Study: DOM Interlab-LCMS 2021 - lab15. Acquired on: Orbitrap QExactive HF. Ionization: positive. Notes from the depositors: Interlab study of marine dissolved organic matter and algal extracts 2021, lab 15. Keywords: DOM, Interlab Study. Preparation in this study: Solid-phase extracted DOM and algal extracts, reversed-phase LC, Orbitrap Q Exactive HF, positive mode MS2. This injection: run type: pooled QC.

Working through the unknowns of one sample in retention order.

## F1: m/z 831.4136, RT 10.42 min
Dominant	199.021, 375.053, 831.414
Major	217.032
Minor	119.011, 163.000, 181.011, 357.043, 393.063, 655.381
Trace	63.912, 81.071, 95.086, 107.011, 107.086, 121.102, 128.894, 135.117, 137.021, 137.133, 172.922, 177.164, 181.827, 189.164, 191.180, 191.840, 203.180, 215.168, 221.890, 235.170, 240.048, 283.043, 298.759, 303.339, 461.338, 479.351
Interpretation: Peaks explained: 393.063 C21H13O8+, 217.032 C6H10NaO7+, 199.021 C6H8NaO6+, 181.011 C6H6NaO5+, 163.000 C6H4NaO4+, 119.011 C5H4NaO2+. C42H64NaO15+; most likely C42H64O15 as [M+Na]+. No structure assigned.
Candidates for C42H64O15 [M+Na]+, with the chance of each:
- Oleanane -2H, +1O, 1COOH, O-HexA-HexA, CC1(C(=O)O)CCC2(C)CCC3(C)C(=CCC4C5(C)CCC(OC6OC(C(=O)O)C(O)C(O)C6OC6OC(C(=O)O)C(O)C(O)C6O)C(C)(C)C5CCC43C)C2C1 (0.10)
- not listed (0.90)

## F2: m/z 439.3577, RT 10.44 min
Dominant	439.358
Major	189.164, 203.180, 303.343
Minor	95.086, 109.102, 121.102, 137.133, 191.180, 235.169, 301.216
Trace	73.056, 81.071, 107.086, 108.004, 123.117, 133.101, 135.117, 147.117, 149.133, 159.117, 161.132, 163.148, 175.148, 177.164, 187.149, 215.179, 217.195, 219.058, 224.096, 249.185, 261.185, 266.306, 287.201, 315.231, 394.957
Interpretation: Assigned ions: 235.169 C15H23O2+, 203.180 C15H23+, 191.180 C14H23+, 189.164 C14H21+, 137.133 C10H17+, 95.086 C7H11+. The ion is C30H47O2+. Likely class: Prenol lipids.

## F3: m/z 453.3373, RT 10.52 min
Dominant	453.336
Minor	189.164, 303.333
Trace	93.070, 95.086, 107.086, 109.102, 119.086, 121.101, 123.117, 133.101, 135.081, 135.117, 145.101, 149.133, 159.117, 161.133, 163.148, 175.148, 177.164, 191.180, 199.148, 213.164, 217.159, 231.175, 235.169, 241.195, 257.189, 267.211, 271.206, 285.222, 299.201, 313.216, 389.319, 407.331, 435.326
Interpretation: The ion is C30H45O3+. Likely class: Prenol lipids.
Candidates, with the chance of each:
- enoxolone, CC1(C(=O)O)CCC2(C)CCC3(C)C(=CC(=O)C4C5(C)CCC(O)C(C)(C)C5CCC43C)C2C1 as [M+H-H2O]+ (0.15)
- CC1(C)CCC2(C(=O)O)CCC3(C)C(C(=O)C=C4C5(C)CC=CC(C)(C)C5CCC43C)C2C1 as [M+H]+ (0.07)
- C=C(C)C1CCC2(C(=O)O)CCC3(C)C(CCC4C5(C)CCC(=O)C(C)(C)C5C(O)CC43C)C12 as [M+H-H2O]+ (0.06)
- CC1(C(=O)O)CCC2(C)CCC3(C)C(=C2C1)CC(=O)C1C2(C)CC=CC(C)(C)C2CCC13C as [M+H]+ (in silico) (0.04)
- not listed (0.68)
